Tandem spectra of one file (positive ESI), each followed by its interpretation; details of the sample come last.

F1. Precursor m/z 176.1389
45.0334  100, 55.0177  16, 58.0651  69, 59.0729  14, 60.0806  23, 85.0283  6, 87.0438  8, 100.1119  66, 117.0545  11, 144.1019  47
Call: Tentative composition C7H18N3O2+. This scan alone may not settle the call. The spectrum may be mixed. It comes off at 6.3 min. Energy setting: 50.
Fragment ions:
100.1119 C6H14N+ (loss of CH4N2O2)
87.0438 C4H7O2+ (loss of C3H11N3)
85.0283 C4H5O2+ (loss of C3H13N3)
60.0806 C3H10N+
58.0651 C3H8N+
55.0177 C3H3O+
45.0334 C2H5O+

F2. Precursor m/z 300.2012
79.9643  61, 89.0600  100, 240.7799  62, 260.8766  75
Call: Tentative composition C12H30NO7+. This scan alone may not settle the call. Some main peaks are unassigned, so the spectrum may be mixed. It comes off at 6.3 min. Energy setting: 50.

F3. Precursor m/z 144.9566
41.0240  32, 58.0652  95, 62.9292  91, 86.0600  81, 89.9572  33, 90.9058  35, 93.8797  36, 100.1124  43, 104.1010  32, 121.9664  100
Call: Reads as inorganic or metal-containing ion. This scan alone may not settle the call. The spectrum may be mixed. It comes off at 6.3 min. Energy setting: 50.

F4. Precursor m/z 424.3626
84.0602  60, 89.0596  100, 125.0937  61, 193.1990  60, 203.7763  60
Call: [M+NH4]+ of C22H46O6; a weak lead is Laureth-5, CCCCCCCCCCCCOCCOCCOCCOCCOCCO or something close to it. Some main peaks are unassigned, so the spectrum may be mixed. It comes off at 6.3 min. Energy setting: 50.

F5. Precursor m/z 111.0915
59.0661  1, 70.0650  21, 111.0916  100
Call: Composition C6H11N2+; not identified further. This scan alone may not settle the call. It comes off at 6.3 min. Energy setting: 50.
Fragment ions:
111.0916 precursor
70.0650 C4H8N+ (loss of C2H3N)

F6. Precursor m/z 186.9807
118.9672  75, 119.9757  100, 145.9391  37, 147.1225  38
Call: Reads as inorganic or metal-containing ion. It comes off at 6.3 min. Energy setting: 50.

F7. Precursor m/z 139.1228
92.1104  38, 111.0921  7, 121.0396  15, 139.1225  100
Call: Composition C8H15N2+; not identified further. This scan alone may not settle the call. The spectrum may be mixed. It comes off at 6.3 min. Energy setting: 50.

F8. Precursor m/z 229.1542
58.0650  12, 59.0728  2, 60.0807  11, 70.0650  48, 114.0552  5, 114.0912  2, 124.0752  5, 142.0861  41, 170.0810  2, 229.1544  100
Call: Tentatively Tmap, CC(C(=O)N1CCCC1C(=O)[O-])[N+](C)(C)C (C11H21N2O3, [M]+). Likely class: Carboxylic acids and derivatives. It comes off at 6.3 min. Energy setting: 50.
Ranked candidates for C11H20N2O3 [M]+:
0.70 Tmap, CC(C(=O)N1CCCC1C(=O)[O-])[N+](C)(C)C
0.30 not listed
Fragment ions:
229.1544 precursor
170.0810 C8H12NO3+ (loss of C3H9N)
142.0861 C7H12NO2+ (loss of C4H9NO)
124.0752 C7H10NO+
114.0912 C6H12NO+
114.0552 C5H8NO2+
70.0650 C4H8N+
60.0807 C3H10N+
58.0650 C3H8N+

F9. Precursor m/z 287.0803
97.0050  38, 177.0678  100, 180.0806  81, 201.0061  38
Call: Tentatively CCC1(COP(C)(=O)OC)COP(C)(=O)OC1 (C9H20O6P2, [M+H]+). This scan alone may not settle the call. It comes off at 6.3 min. Energy setting: 50.
Ranked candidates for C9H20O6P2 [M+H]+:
0.66 CCC1(COP(C)(=O)OC)COP(C)(=O)OC1
0.34 not listed
Fragment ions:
177.0678 C7H14O3P+
97.0050 CH6O3P+

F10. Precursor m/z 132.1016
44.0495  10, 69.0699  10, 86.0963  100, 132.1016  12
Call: [M+H]+ of C6H13NO2; probably Leucine, CC(C)CC(N)C(=O)O or a near isomer. Likely class: Carboxylic acids and derivatives. It comes off at 6.3 min. Energy setting: 50.
Ranked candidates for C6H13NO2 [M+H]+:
0.82 Leucine, CC(C)CC(N)C(=O)O
0.18 not listed
Fragment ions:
132.1016 precursor
86.0963 C5H12N+ (loss of CH2O2)
69.0699 C5H9+ (loss of CH5NO2)
44.0495 C2H6N+ (loss of C4H8O2)

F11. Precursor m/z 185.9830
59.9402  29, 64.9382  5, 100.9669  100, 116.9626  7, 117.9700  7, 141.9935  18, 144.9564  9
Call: Reads as inorganic or metal-containing ion. It comes off at 6.3 min. Energy setting: 50.

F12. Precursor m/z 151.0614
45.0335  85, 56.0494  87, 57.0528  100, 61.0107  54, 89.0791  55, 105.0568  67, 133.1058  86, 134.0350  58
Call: Composition C5H12NO2S+; not identified further. The selected precursor is its M+1 isotope peak. The spectrum may be mixed. It comes off at 6.3 min. Energy setting: 50.

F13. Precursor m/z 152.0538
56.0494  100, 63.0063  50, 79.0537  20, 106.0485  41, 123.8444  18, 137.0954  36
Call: Losses from the precursor: CH2O2 to 106.0485. It comes off at 6.3 min. Energy setting: 50.

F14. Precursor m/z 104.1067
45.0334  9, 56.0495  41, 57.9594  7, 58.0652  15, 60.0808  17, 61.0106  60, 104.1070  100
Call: Composition C5H14NO+; not identified further. Likely class: Organonitrogen compounds. The spectrum may be mixed. It comes off at 6.3 min. Energy setting: 50.
Fragment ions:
104.1070 precursor
60.0808 C3H10N+ (loss of C2H4O)
58.0652 C3H8N+ (loss of C2H6O)
56.0495 C3H6N+ (loss of C2H8O)
45.0334 C2H5O+ (loss of C3H9N)

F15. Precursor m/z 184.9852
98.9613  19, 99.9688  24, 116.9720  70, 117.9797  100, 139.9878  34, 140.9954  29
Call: Reads as inorganic or metal-containing ion. It comes off at 6.3 min. Energy setting: 50.

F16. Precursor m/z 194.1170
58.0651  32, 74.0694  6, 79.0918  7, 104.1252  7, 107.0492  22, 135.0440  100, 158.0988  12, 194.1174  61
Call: Losses from the precursor: C3H9N to 135.0440. It comes off at 6.3 min. Energy setting: 50.

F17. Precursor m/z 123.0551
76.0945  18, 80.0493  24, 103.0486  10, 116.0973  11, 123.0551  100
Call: Ion C6H7N2O+, likely [M+H]+ of C6H6N2O; structure open. It comes off at 6.3 min. Energy setting: 50.

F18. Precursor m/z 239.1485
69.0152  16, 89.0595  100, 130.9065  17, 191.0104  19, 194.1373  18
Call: Tentatively pentaethylene glycol, OCCOCCOCCOCCOCCO (C10H22O6, [M+H]+). It comes off at 6.4 min. Energy setting: 50.
Ranked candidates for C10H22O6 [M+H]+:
0.52 pentaethylene glycol, OCCOCCOCCOCCOCCO
0.48 not listed
Fragment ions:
89.0595 C4H9O2+

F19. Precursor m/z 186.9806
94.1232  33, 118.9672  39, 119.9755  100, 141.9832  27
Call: Reads as inorganic or metal-containing ion. It comes off at 6.4 min. Energy setting: 50.

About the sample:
Mass spectrometer: Thermo Orbitrap Exploris 240
Sample: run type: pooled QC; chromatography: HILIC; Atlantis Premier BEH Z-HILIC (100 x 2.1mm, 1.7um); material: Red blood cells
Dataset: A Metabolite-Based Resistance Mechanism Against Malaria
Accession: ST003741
